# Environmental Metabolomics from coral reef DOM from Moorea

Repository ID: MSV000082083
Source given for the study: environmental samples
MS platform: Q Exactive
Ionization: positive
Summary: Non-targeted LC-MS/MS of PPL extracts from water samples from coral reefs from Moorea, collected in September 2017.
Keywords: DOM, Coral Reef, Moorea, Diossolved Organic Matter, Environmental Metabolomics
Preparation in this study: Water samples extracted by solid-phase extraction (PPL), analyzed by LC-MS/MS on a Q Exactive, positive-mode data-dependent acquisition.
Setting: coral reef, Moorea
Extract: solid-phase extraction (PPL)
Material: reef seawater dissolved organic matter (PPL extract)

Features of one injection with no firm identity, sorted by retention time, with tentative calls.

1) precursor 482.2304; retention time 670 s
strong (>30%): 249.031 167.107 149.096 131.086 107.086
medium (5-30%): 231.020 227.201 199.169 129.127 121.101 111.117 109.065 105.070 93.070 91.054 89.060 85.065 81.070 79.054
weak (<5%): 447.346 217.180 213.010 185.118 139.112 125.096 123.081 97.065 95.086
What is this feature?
Low-mass fragments fit 149.096 C10H13O+, 131.086 C10H11+, 129.127 C8H17O+, 121.101 C9H13+, 111.117 C8H15+, 109.065 C7H9O+, 107.086 C8H11+, 105.070 C8H9+, 93.070 C7H9+, 91.054 C7H7+, 89.060 C4H9O2+, 85.065 C5H9O+, 81.070 C6H9+, 79.054 C6H7+. Tentative formulas, best first: C24H37NO7P+ (score 0.30, explains 100%).

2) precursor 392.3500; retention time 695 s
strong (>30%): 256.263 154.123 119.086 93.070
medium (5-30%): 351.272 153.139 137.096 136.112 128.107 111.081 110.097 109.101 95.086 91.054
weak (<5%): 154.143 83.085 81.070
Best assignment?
Low-mass fragments fit 154.123 C9H16NO+, 153.139 C9H17N2+, 137.096 C9H13O+, 136.112 C9H14N+, 128.107 C7H14NO+, 119.086 C9H11+, 111.081 C7H11O+, 110.097 C7H12N+, 109.101 C8H13+, 95.086 C7H11+, 93.070 C7H9+, 91.054 C7H7+.

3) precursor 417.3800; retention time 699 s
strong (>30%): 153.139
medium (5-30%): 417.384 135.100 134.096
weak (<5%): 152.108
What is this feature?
Tentative formulas, best first: C22H49N4O3+ (score 0.87, explains 95%). Top candidate: [M+H]+ of C22H48N4O3. Assuming C22H49N4O3+: peaks explained: 153.139 C9H17N2+, 134.096 C9H12N+.

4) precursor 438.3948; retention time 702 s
strong (>30%): 200.165 [C11H22NO2+] 182.154 [C11H20NO+]
medium (5-30%): 282.281 256.263 [C16H34NO+] 227.200 [C14H27O2+] 172.154 171.150 155.126 154.123 [C9H16NO+] 151.112 [C10H15O+] 133.101 [C10H13+] 95.086 [C7H11+] 93.070 [C7H9+] 81.070 [C6H9+]
weak (<5%): 172.133 139.112 [C9H15O+] 135.117 125.096 119.086 109.102 [C8H13+] 107.086 [C8H11+] 91.055
Best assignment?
Ion C27H52NO3+, likely [M+H]+ of C27H51NO3; structure open.

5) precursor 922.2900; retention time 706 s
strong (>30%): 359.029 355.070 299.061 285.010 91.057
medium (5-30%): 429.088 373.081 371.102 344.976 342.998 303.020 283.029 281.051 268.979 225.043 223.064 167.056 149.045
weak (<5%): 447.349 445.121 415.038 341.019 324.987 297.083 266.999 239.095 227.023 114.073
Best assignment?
Reads as siloxane background ion.

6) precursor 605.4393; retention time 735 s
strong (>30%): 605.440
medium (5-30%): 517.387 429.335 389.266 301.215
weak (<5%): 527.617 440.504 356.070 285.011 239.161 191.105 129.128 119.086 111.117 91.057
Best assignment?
Low-mass fragments fit 111.117 C8H15+. Tentative formulas, best first: C34H62NaO7+ (score 0.46, explains 81%).

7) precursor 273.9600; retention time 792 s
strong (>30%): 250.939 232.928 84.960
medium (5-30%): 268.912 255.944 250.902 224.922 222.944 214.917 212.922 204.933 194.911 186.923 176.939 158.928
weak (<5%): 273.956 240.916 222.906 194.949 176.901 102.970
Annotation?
Reads as inorganic or metal-containing ion.
